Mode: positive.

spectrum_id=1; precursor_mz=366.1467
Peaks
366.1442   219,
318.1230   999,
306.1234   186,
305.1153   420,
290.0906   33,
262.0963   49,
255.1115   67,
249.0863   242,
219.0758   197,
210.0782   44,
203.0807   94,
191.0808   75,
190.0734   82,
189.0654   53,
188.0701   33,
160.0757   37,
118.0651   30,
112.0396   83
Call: Neutral losses: C2H4O2 to 306.1234. Formula candidates: C20H20N3O4+ (score 0.62, explains 97%). The first would be C20H19N3O4 as [M+H]+. Under C20H20N3O4+: main product ions: 318.1230 C19H16N3O2+, 306.1234 C18H16N3O2+, 262.0963 C16H12N3O+, 255.1115 C15H15N2O2+, 249.0863 C12H13N2O4+, 219.0758 C11H11N2O3+, 203.0807 C11H11N2O2+, 191.0808 C10H11N2O2+, 189.0654 C10H9N2O2+, 112.0396 C5H6NO2+. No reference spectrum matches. Eluted at 31.0 min.

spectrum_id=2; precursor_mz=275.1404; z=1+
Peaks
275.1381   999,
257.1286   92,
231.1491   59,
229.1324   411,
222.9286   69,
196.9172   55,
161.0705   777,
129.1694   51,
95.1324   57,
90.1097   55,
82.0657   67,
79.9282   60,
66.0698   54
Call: Ion C15H19N2O3+, likely [M+H]+ of C15H18N2O3; structure open. Eluted at 32.6 min.
Peak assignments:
  82.0657: C5H8N+
  161.0705: C9H9N2O+
  229.1324: C14H17N2O+
  231.1491: C14H19N2O+
  257.1286: C15H17N2O2+
  275.1381: precursor

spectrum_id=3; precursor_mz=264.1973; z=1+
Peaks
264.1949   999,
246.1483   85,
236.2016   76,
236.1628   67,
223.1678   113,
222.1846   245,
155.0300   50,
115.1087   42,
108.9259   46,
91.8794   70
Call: Ion formula probably C16H26NO2+. Eluted at 32.7 min.
Peak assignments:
  222.1846: C14H24NO+
  223.1678: C14H23O2+
  236.1628: C14H22NO2+
  236.2016: C15H26NO+
  264.1949: precursor

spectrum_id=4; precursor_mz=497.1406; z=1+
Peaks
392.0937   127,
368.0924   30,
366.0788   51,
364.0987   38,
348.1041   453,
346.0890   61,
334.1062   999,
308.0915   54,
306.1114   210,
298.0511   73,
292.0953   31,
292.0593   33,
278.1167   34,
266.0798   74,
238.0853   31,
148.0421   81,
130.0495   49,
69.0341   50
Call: Ion formula probably C25H25N2O7S+. Eluted at 31.7 min.
Peak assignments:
  69.0341: C4H5O+
  130.0495: C5H8NO3+
  148.0421: C5H10NO2S+
  266.0798: C16H12NO3+
  306.1114: C19H16NO3+
  308.0915: C18H14NO4+
  334.1062: C20H16NO4+

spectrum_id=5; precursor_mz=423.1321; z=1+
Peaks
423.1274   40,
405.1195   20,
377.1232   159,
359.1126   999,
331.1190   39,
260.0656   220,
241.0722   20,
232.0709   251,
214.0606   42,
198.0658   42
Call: Neutral losses: CH2O2 to 377.1232, CH2O2 + H2O to 359.1126. Formula candidates: C20H23O10+ (score 0.61, explains 97%); C20H24ClN2O6+ (score 0.13, explains 100%); C21H19N4O6+ (score 0.13, explains 100%). The first would be C20H22O10 as [M+H]+. Under C20H23O10+: fragment formulas: 377.1232 C19H21O8+, 359.1126 C19H19O7+. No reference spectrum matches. Eluted at 30.1 min.

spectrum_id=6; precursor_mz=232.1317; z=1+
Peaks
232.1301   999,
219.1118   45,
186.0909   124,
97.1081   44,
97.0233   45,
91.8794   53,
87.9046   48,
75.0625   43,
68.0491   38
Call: Ion formula probably C12H19NNaO2+. This ion alone may not settle the call. Eluted at 30.4 min.

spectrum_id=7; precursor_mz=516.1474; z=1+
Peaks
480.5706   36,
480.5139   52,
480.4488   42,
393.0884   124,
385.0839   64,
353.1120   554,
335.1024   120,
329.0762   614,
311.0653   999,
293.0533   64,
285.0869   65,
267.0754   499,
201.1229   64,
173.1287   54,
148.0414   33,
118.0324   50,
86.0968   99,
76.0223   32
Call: Ion formula probably C24H26N3O8S+. Eluted at 34.5 min.
Peak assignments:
  86.0968: C5H12N+
  118.0324: C4H8NOS+
  173.1287: C8H17N2O2+
  201.1229: C9H17N2O3+
  267.0754: C15H11N2O3+
  285.0869: C15H13N2O4+
  293.0533: C16H9N2O4+
  311.0653: C16H11N2O5+
  329.0762: C16H13N2O6+
  393.0884: C21H17N2O4S+

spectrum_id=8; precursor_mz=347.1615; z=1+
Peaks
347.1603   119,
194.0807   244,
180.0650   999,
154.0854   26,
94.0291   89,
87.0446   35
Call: Formula candidates: C18H23N2O5+ (score 0.50, explains 91%). The first would be C18H22N2O5 as [M+H]+. Under C18H23N2O5+: assigned ions: 194.0807 C10H12NO3+, 180.0650 C9H10NO3+, 94.0291 C5H4NO+. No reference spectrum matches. Eluted at 30.5 min.

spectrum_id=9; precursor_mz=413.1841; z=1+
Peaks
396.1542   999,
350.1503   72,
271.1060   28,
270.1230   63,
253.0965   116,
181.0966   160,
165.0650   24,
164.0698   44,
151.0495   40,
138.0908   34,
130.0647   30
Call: Neutral losses: NH3 to 396.1542. Formula candidates: C21H25N4O5+ (score 0.61, explains 93%); C24H26N2NaO3+ (score 0.13, explains 95%). The first would be C21H24N4O5 as [M+H]+. Under C21H25N4O5+: fragment formulas: 396.1542 C21H22N3O5+, 350.1503 C20H20N3O3+, 270.1230 C15H16N3O2+, 253.0965 C15H13N2O2+, 181.0966 C9H13N2O2+, 164.0698 C9H10NO2+. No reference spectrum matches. Eluted at 33.0 min.

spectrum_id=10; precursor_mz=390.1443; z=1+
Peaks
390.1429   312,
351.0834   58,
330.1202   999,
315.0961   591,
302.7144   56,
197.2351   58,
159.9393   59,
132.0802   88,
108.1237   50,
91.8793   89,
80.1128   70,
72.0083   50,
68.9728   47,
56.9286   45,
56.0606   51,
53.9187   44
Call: Ion C20H21N3NaO4+, likely [M+Na]+ of C20H21N3O4; structure open. This ion alone may not settle the call. Eluted at 30.0 min.
Peak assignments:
  72.0083: C2H2NO2+
  132.0802: C9H10N+
  315.0961: C19H16NaO3+
  330.1202: C18H17N3NaO2+
  390.1429: precursor

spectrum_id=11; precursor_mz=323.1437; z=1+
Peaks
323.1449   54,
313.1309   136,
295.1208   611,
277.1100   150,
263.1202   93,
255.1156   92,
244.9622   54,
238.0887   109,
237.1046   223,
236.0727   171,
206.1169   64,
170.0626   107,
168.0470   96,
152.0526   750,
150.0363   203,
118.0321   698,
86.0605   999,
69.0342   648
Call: Ion formula probably C16H23N2O3S+. Eluted at 31.6 min.
Peak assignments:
  69.0342: C4H5O+
  86.0605: C4H8NO+
  118.0321: C4H8NOS+
  150.0363: C8H8NS+
  152.0526: C8H10NS+
  168.0470: C8H10NOS+
  170.0626: C8H12NOS+
  206.1169: C12H16NO2+
  236.0727: C12H14NO2S+
  237.1046: C12H17N2OS+
  238.0887: C12H16NO2S+
  255.1156: C12H19N2O2S+
  263.1202: C14H19N2OS+
  323.1449: precursor

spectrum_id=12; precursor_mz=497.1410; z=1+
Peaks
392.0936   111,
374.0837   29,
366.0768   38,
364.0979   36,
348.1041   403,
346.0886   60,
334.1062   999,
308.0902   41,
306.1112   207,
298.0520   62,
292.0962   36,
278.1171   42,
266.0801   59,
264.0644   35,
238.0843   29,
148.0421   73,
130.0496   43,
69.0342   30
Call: Ion formula probably C25H25N2O7S+. Eluted at 33.1 min.
Peak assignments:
  130.0496: C5H8NO3+
  148.0421: C5H10NO2S+
  266.0801: C16H12NO3+
  278.1171: C18H16NO2+
  306.1112: C19H16NO3+
  308.0902: C18H14NO4+
  334.1062: C20H16NO4+

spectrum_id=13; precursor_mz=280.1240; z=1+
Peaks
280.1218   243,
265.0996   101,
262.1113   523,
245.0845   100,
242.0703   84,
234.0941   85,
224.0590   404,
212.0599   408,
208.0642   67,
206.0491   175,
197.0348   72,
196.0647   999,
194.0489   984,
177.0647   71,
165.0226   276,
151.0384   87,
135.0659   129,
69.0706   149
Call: Ion formula probably C12H18N5OS+. Eluted at 30.0 min.
Ranked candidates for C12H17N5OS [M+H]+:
  CSc1nc(N(C)CC=C(C)CO)c2[nH]cnc2n1 (in silico): 17%
  none of these: 83%
Peak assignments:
  69.0706: C5H9+
  135.0659: C6H7N4+
  165.0226: C6H5N4S+
  194.0489: C7H8N5S+
  196.0647: C7H10N5S+
  206.0491: C8H8N5S+
  208.0642: C8H10N5S+
  212.0599: C7H10N5OS+
  224.0590: C8H10N5OS+
  245.0845: C12H13N4S+
  262.1113: C12H16N5S+
  280.1218: precursor

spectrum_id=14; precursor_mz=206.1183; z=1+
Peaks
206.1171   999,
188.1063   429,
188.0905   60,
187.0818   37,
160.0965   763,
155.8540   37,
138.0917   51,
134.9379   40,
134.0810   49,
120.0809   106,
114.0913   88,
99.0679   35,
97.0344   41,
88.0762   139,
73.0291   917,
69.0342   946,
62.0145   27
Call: Ion formula probably C12H16NO2+. Eluted at 30.1 min.
Ranked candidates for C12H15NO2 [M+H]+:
  N-(2-hydroxy-2-phenylethyl)but-2-enamide, CC=CC(=O)NCC(O)c1ccccc1: 17%
  N-(2-hydroxy-2-phenylethyl)cyclopropanecarboxamide, O=C(NCC(O)c1ccccc1)C1CC1: 5%
  none of these: 78%
Peak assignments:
  69.0342: C4H5O+
  73.0291: C3H5O2+
  88.0762: C4H10NO+
  114.0913: C6H12NO+
  120.0809: C8H10N+
  138.0917: C8H12NO+
  188.1063: C12H14NO+
  206.1171: precursor

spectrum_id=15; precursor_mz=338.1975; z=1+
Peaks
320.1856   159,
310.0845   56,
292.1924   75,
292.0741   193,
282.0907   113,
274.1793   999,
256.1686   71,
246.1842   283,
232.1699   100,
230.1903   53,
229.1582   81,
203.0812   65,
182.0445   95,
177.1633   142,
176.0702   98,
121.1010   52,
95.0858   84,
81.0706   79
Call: Ion C18H28NO5+, likely [M+H]+ of C18H27NO5; structure open. Eluted at 31.7 min.
Peak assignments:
  81.0706: C6H9+
  95.0858: C7H11+
  121.1010: C9H13+
  176.0702: C10H10NO2+
  177.1633: C13H21+
  182.0445: C8H8NO4+
  229.1582: C16H21O+
  230.1903: C16H24N+
  232.1699: C15H22NO+
  246.1842: C16H24NO+
  256.1686: C17H22NO+
  274.1793: C17H24NO2+
  292.1924: C17H26NO3+
  320.1856: C18H26NO4+

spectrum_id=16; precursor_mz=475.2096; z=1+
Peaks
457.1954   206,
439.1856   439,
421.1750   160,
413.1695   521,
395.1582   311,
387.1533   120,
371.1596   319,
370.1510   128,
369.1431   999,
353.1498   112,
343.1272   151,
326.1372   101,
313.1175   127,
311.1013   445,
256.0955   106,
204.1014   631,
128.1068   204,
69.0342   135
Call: Ion formula probably C24H31N2O8+. Eluted at 30.2 min.
Peak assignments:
  69.0342: C4H5O+
  128.1068: C7H14NO+
  204.1014: C12H14NO2+
  256.0955: C15H14NO3+
  311.1013: C17H15N2O4+
  313.1175: C17H17N2O4+
  326.1372: C19H20NO4+
  343.1272: C18H19N2O5+
  353.1498: C20H21N2O4+
  369.1431: C20H21N2O5+
  370.1510: C17H24NO8+
  371.1596: C20H23N2O5+
  387.1533: C20H23N2O6+
  395.1582: C22H23N2O5+
  413.1695: C22H25N2O6+
  421.1750: C24H25N2O5+
  439.1856: C24H27N2O6+
  457.1954: C24H29N2O7+

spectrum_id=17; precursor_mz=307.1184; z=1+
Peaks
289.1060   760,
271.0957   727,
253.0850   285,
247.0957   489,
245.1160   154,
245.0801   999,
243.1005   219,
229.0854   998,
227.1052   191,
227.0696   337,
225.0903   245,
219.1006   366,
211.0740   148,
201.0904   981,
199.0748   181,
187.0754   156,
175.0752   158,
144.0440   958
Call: Ion C16H19O6+, likely [M+H]+ of C16H18O6; structure open. Eluted at 29.1 min.
Ranked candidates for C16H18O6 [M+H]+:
  Fogacin, CC1OC(CC(=O)O)Cc2cc3c(c(O)c21)C(=O)CCC3O: 11%
  none of these: 89%
Peak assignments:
  175.0752: C11H11O2+
  187.0754: C12H11O2+
  199.0748: C13H11O2+
  201.0904: C13H13O2+
  211.0740: C14H11O2+
  219.1006: C13H15O3+
  225.0903: C15H13O2+
  227.0696: C14H11O3+
  227.1052: C15H15O2+
  229.0854: C14H13O3+
  243.1005: C15H15O3+
  245.0801: C14H13O4+
  245.1160: C15H17O3+
  247.0957: C14H15O4+
  253.0850: C16H13O3+
  271.0957: C16H15O4+
  289.1060: C16H17O5+

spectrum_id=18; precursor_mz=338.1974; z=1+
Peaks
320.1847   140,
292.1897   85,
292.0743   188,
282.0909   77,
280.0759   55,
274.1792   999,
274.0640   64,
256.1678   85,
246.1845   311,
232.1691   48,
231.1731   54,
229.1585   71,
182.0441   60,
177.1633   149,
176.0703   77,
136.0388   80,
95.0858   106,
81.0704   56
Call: Ion C18H28NO5+, likely [M+H]+ of C18H27NO5; structure open. Eluted at 32.3 min.
Peak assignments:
  81.0704: C6H9+
  95.0858: C7H11+
  136.0388: C7H6NO2+
  176.0703: C10H10NO2+
  177.1633: C13H21+
  182.0441: C8H8NO4+
  229.1585: C16H21O+
  231.1731: C16H23O+
  232.1691: C15H22NO+
  246.1845: C16H24NO+
  256.1678: C17H22NO+
  274.1792: C17H24NO2+
  292.1897: C17H26NO3+
  320.1847: C18H26NO4+

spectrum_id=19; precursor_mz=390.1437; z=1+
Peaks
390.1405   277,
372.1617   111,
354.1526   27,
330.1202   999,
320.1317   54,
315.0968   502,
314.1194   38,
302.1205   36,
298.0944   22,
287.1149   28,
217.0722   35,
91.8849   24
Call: Ion C20H21N3NaO4+, likely [M+Na]+ of C20H21N3O4; structure open. This ion alone may not settle the call. Eluted at 31.5 min.
Peak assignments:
  315.0968: C19H16NaO3+
  330.1202: C18H17N3NaO2+
  390.1405: precursor

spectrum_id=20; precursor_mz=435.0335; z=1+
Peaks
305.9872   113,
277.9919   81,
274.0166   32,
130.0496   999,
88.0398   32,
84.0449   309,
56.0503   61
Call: Neutral losses: C5H7NO3 to 305.9872. Small ions: 84.0449 C4H6NO+, 56.0503 C3H6N+. Formula: undetermined. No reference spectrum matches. Eluted at 29.3 min.

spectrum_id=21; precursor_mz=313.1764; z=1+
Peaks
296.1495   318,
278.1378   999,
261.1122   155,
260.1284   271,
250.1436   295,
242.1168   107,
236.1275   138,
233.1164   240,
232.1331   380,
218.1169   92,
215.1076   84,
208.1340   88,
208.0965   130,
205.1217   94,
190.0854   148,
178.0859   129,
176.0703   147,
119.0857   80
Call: Ion C15H25N2O5+, likely [M+NH4]+ of C15H21NO5; structure open. Eluted at 29.5 min.
Peak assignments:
  119.0857: C9H11+
  178.0859: C10H12NO2+
  205.1217: C13H17O2+
  208.0965: C11H14NO3+
  208.1340: C12H18NO2+
  215.1076: C14H15O2+
  218.1169: C13H16NO2+
  232.1331: C14H18NO2+
  233.1164: C14H17O3+
  236.1275: C13H18NO3+
  242.1168: C15H16NO2+
  250.1436: C14H20NO3+
  260.1284: C15H18NO3+
  278.1378: C15H20NO4+
  296.1495: C15H22NO5+

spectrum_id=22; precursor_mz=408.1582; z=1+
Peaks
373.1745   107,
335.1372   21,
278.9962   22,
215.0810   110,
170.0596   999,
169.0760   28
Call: Ion C22H22N3O5+, likely [M+H]+ of C22H21N3O5; structure open. Eluted at 33.6 min.
Peak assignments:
  170.0596: C11H8NO+
  215.0810: C12H11N2O2+

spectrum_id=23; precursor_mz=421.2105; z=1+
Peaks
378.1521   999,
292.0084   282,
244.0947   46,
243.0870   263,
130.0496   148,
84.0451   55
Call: Small ions: 130.0496 C5H8NO3+, 84.0451 C4H6NO+. Formula: undetermined. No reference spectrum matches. Eluted at 32.1 min.

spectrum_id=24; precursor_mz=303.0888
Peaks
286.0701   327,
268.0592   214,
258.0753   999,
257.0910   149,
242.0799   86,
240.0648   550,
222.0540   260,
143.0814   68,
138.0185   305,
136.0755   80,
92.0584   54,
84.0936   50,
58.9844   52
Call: Ion formula C16H15O6+; adduct and structure open. A better scan would help confirm this. Much of the strong signal is not assigned to this ion. Eluted at 30.3 min.

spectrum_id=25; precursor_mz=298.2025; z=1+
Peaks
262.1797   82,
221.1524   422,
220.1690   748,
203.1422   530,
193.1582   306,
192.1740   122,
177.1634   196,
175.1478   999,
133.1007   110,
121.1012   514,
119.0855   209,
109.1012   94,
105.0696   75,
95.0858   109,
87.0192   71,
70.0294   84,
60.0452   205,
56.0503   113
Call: Ion C16H28NO4+, likely [M+H]+ of C16H27NO4; structure open. Eluted at 34.2 min.
Peak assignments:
  56.0503: C3H6N+
  60.0452: C2H6NO+
  70.0294: C3H4NO+
  95.0858: C7H11+
  105.0696: C8H9+
  109.1012: C8H13+
  119.0855: C9H11+
  121.1012: C9H13+
  133.1007: C10H13+
  175.1478: C13H19+
  177.1634: C13H21+
  192.1740: C13H22N+
  193.1582: C13H21O+
  203.1422: C14H19O+
  220.1690: C14H22NO+
  221.1524: C14H21O2+
  262.1797: C16H24NO2+

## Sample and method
Sample origin: Streptomyces coelicolor
Instrument: Diones UltiMate 3000
Study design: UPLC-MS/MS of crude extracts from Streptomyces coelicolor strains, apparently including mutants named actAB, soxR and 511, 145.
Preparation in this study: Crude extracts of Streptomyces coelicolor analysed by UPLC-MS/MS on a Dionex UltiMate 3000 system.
Data set: Streptomyces data August 2019
